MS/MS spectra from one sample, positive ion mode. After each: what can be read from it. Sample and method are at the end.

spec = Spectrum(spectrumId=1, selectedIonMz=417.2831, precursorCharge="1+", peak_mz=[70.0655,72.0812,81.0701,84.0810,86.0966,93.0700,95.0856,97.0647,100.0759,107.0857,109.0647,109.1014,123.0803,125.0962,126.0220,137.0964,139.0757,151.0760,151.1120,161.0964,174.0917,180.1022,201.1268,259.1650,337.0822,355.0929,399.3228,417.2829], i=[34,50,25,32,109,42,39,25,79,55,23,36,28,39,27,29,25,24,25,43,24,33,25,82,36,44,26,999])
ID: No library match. Formula: undetermined. By mass alone: 151.1120 C10H15O+, 151.0760 C9H11O2+, 139.0757 C8H11O2+, 137.0964 C9H13O+, 125.0962 C8H13O+, 123.0803 C8H11O+, 109.1014 C8H13+, 109.0647 C7H9O+, 107.0857 C8H11+, 100.0759 C5H10NO+, 97.0647 C6H9O+, 95.0856 C7H11+, 93.0700 C7H9+, 86.0966 C5H12N+, 84.0810 C5H10N+, 81.0701 C6H9+, 72.0812 C4H10N+, 70.0655 C4H8N+. Often a marker: 86.0966 (leucine or isoleucine immonium), 84.0810 (lysine or pipecolate immonium), 70.0655 (proline immonium); isomers are possible. Retention 2.8 min.

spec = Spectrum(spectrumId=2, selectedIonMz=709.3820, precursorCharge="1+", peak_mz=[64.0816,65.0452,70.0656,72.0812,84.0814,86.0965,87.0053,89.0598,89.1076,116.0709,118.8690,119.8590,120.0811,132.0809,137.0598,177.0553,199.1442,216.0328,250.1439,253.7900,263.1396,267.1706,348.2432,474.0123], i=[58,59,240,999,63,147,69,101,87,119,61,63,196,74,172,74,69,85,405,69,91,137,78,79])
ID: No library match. Formula: undetermined. By mass alone: 132.0809 C9H10N+, 120.0811 C8H10N+, 116.0709 C5H10NO2+, 89.1076 C4H13N2+, 89.0598 C4H9O2+, 86.0965 C5H12N+, 84.0814 C5H10N+, 72.0812 C4H10N+, 70.0656 C4H8N+. Often a marker: 120.0811 (phenylalanine immonium), 70.0656 (proline immonium); isomers are possible. Retention 2.9 min.

spec = Spectrum(spectrumId=3, selectedIonMz=303.1708, precursorCharge="1+", peak_mz=[84.0810,107.0492,124.0759,138.0916,180.1021,181.1054,243.1131,257.1291,258.1132,285.1236,303.1704], i=[39,20,251,40,999,102,20,23,40,57,47], ion=["","","C7H10NO+","C8H12NO+","C10H14NO2+","","","","C15H16NO3+ (C2H7N lost)","","C17H23N2O3+ (precursor)"])
ID: Tentative composition C17H23N2O3+. Retention 2.8 min.

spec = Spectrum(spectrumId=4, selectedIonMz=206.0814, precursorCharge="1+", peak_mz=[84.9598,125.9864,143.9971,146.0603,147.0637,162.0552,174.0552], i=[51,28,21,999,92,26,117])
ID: Likely calcium adduct ion: CaC5H16N3O3+. Retention 2.9 min.

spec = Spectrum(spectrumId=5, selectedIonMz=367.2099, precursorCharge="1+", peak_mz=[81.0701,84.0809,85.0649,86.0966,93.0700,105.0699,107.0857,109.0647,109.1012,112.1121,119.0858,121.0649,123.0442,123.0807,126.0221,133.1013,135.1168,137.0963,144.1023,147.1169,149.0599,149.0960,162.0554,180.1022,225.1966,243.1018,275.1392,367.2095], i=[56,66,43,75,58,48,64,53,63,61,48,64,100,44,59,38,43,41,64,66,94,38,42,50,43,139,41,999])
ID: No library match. Formula: undetermined. By mass alone: 149.0960 C10H13O+, 147.1169 C11H15+, 144.1023 C7H14NO2+, 137.0963 C9H13O+, 135.1168 C10H15+, 133.1013 C10H13+, 123.0807 C8H11O+, 123.0442 C7H7O2+, 121.0649 C8H9O+, 119.0858 C9H11+, 112.1121 C7H14N+, 109.1012 C8H13+, 109.0647 C7H9O+, 107.0857 C8H11+, 105.0699 C8H9+, 93.0700 C7H9+, 86.0966 C5H12N+, 85.0649 C5H9O+, 84.0809 C5H10N+, 81.0701 C6H9+. Often a marker: 86.0966 (leucine or isoleucine immonium), 84.0809 (lysine or pipecolate immonium); isomers are possible. Retention 2.9 min.

spec = Spectrum(spectrumId=6, selectedIonMz=357.1813, precursorCharge="1+", peak_mz=[60.0813,69.0703,74.0240,81.0702,85.0286,85.0650,86.0966,93.0701,95.0492,95.0857,96.0445,99.0441,105.0701,107.0856,109.1014,111.0806,116.0707,121.1013,130.0863,131.0493,133.1013,135.1169,179.1064,187.1480,199.1807,227.1759,295.0721,357.1820], i=[105,114,125,168,267,109,999,238,87,177,179,91,227,125,136,123,132,169,216,93,93,207,98,173,430,116,218,592], ion=["C3H10N+","C5H9+","C2H4NO2+","C6H9+","C4H5O2+","C5H9O+","C5H12N+","C7H9+","C6H7O+","C7H11+","C5H6NO+","C5H7O2+","C8H9+","C8H11+","C8H13+","C7H11O+","C5H10NO2+","C9H13+","C6H12NO2+","C9H7O+","C10H13+","C10H15+","C11H15O2+","C14H19+","","","","C20H25N2O4+ (precursor)"])
ID: Tentative composition C20H25N2O4+. The call may need more than this one scan. Retention 2.8 min.

spec = Spectrum(spectrumId=7, selectedIonMz=291.1957, precursorCharge="1+", peak_mz=[67.0546,72.0811,79.0545,81.0702,91.0543,93.0700,95.0857,105.0700,107.0857,119.0858,121.0650,121.1014,131.0858,133.1014,135.0805,146.0603,161.1328,167.1432,173.1328,191.1432,201.1277,209.1540,219.1384,237.1490,239.1646,245.1289,255.1595,273.1852], i=[504,592,273,900,305,490,721,267,500,360,405,303,555,351,350,529,271,302,949,608,353,752,512,565,279,412,888,999], ion=["C5H7+","","C6H7+","C6H9+","C7H7+","C7H9+","C7H11+","C8H9+","C8H11+","C9H11+","C8H9O+","C9H13+","C10H11+","C10H13+","C9H11O+","","C12H17+","C11H19O+","C13H17+","C13H19O+","C14H17O+ (C4H10O2 lost)","C13H21O2+ (C5H6O lost)","C14H19O2+ (C4H8O lost)","C14H21O3+ (C4H6 lost)","C14H23O3+ (C4H4 lost)","","","C18H25O2+ (H2O lost)"])
ID: The ion is C18H27O3+. This scan alone may not settle the call. Retention 2.8 min.

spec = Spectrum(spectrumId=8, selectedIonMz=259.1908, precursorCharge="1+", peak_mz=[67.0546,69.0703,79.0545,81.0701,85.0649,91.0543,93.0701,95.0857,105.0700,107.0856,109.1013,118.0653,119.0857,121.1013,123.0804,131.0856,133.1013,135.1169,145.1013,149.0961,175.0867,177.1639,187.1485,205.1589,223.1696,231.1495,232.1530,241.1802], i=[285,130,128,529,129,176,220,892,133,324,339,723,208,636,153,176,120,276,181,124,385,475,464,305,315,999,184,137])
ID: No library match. Formula: undetermined. Losses from the precursor: H2O to 241.1802, 2 H2O to 223.1696, 3 H2O to 205.1589. By mass alone: 118.0653 C8H8N+, 109.1013 C8H13+, 95.0857 C7H11+, 85.0649 C5H9O+, 81.0701 C6H9+, 69.0703 C5H9+, 67.0546 C5H7+. Retention 2.9 min.

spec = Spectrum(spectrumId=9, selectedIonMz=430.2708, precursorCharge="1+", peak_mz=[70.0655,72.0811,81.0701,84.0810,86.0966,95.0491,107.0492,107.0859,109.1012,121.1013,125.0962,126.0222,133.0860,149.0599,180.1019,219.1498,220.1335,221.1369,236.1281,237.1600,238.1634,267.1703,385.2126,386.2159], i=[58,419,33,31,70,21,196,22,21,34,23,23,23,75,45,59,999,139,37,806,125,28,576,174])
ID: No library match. Ranked ion formulas (unconfirmed): C24H36N3O4+, score 0.45. Losses from the precursor: C2H7N to 385.2126. By mass alone: 107.0492 C7H7O+, 86.0966 C5H12N+, 72.0811 C4H10N+, 70.0655 C4H8N+. Retention 2.9 min.

spec = Spectrum(spectrumId=10, selectedIonMz=484.2808, precursorCharge="1+", peak_mz=[70.0655,72.0811,84.0809,86.0967,95.0857,100.0758,107.0492,109.0650,109.1012,110.0715,113.1074,114.0915,119.0857,149.0600,156.0771,171.1494,180.1026,205.1336,206.1178,207.1213,239.1392,277.1913,278.1946,318.2180,319.2019,319.2213,336.2283,337.2326], i=[71,39,52,98,38,60,132,34,30,158,59,86,50,52,100,70,43,61,999,111,47,215,29,721,116,165,242,43], ion=["C4H8N+","","C5H10N+","C5H12N+","","C5H10NO+","C7H7O+","","","C5H8N3+","C6H13N2+","C6H12NO+","C9H11+","C9H9O2+","C6H10N3O2+","C9H19N2O+","C10H14NO2+","C12H17N2O+","C12H16NO2+","","C12H19N2O3+","C16H25N2O2+","","C18H28N3O2+","C18H27N2O3+","","C18H30N3O3+",""])
ID: [M+H]+ of C27H37N3O5; best candidate, uncertain: CC(=O)NCCCCN(CCCNC(=O)CCc1ccc(O)cc1)C(=O)CCc1ccc(O)cc1. This scan alone may not settle the call. Retention 2.9 min.
Ranked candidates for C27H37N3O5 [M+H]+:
- CC(=O)NCCCCN(CCCNC(=O)CCc1ccc(O)cc1)C(=O)CCc1ccc(O)cc1 (59%)
- other (41%)

spec = Spectrum(spectrumId=11, selectedIonMz=313.1627, precursorCharge="1+", peak_mz=[72.0812,81.0702,82.0653,86.0966,95.0856,105.0336,110.0602,123.0443,124.0758,126.0550,136.0759,149.0600,154.0866,168.1022,169.1058,170.1179,214.0477,267.1712,313.1627], i=[39,32,47,23,21,131,23,31,87,36,36,999,78,688,65,24,86,47,431], ion=["","","","","","C7H5O+","","","","","","C9H9O2+","","","","","","","C14H26NaO6+ (precursor)"])
ID: Likely formula C14H26O6 ([M+Na]+, ion C14H26NaO6+). Another ion of the same compound would help confirm this. Retention 2.9 min.

spec = Spectrum(spectrumId=12, selectedIonMz=470.2654, precursorCharge="1+", peak_mz=[70.0655,72.0812,84.0809,86.0966,107.0493,110.0715,116.0707,121.1013,130.0653,132.0810,143.1181,149.0593,156.0771,157.0763,157.1339,159.0920,188.0708,205.0975,206.1178,207.1210,225.0758,245.0924,304.2024,305.1864,305.2056,322.2131,323.2165,389.1613], i=[110,131,134,675,198,322,112,69,150,69,67,70,140,109,305,354,143,59,999,140,91,116,776,94,187,438,95,77], ion=["C4H8N+","C4H10N+","C5H10N+","C5H12N+","C7H7O+","C5H8N3+","C5H10NO2+","C9H13+","C9H8N+","C9H10N+","C7H15N2O+","C9H9O2+","C6H10N3O2+","C10H9N2+","C8H17N2O+","C10H11N2+","C11H10NO2+","C11H13N2O2+","C12H16NO2+","","C11H13O5+","C13H13N2O3+","C17H26N3O2+","C17H25N2O3+","","C17H28N3O3+","",""])
ID: Tentative composition C26H36N3O5+. Retention 2.9 min.
Ranked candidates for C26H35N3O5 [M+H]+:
- O=CNCCCCN(CCCNC(=O)CCc1ccc(O)cc1)C(=O)CCc1ccc(O)cc1 (in silico) (13%)
- other (87%)

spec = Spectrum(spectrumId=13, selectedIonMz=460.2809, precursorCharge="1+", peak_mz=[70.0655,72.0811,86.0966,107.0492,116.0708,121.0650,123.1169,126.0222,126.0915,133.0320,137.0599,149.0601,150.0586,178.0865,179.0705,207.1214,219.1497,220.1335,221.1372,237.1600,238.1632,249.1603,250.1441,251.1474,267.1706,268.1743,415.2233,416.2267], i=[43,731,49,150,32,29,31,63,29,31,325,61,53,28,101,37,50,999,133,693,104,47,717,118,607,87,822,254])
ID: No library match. Ranked ion formulas (unconfirmed): C25H38N3O5+, score 0.62. If right, neutral C25H37N3O5, [M+H]+. Assuming C25H38N3O5+: peaks explained: 415.2233 C23H31N2O5+, 267.1706 C14H23N2O3+, 250.1441 C14H20NO3+, 249.1603 C14H21N2O2+, 237.1600 C13H21N2O2+, 220.1335 C13H18NO2+, 219.1497 C13H19N2O+, 179.0705 C10H11O3+, 149.0601 C9H9O2+, 137.0599 C8H9O2+, 107.0492 C7H7O+, 86.0966 C5H12N+, 72.0811 C4H10N+, 70.0655 C4H8N+. Losses from the precursor: C2H7N to 415.2233. Retention 2.9 min.

spec = Spectrum(spectrumId=14, selectedIonMz=585.2924, precursorCharge="1+", peak_mz=[70.0655,86.0966,108.0445,116.0708,120.0810,122.0602,126.0551,138.0552,139.0585,148.0394,166.0501,167.0535,251.1392,295.1658], i=[52,51,44,99,127,174,70,349,34,28,999,79,36,85], ion=["C4H8N+","C5H12N+","C6H6NO+","C5H10NO2+","C8H10N+","C7H8NO+","C6H8NO2+","C7H8NO2+","","","C8H8NO3+","","","C15H23N2O4+"])
ID: Tentative composition C30H41N4O8+. Another ion of the same compound would help confirm this. Retention 2.9 min.

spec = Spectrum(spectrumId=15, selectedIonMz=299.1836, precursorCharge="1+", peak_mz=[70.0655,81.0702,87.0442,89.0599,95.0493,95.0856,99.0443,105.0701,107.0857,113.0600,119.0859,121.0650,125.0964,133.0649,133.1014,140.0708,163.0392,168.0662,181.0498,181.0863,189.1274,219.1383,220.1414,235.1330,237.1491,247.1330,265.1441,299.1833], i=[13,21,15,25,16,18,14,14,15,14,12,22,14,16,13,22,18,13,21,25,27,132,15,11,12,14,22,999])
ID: The ion is C14H28NaO5+. Another ion of the same compound would help confirm this. Retention 2.9 min.

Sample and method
Sample origin: Mus musculus
MS platform: Q Exactive
Study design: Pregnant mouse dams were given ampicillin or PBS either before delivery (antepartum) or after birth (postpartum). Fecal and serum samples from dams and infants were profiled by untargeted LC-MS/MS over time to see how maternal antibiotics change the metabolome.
Method: C18 positive mode DDA Q Exactive
Material: feces
Data set: Maternal Infant Mouse Antibiotics
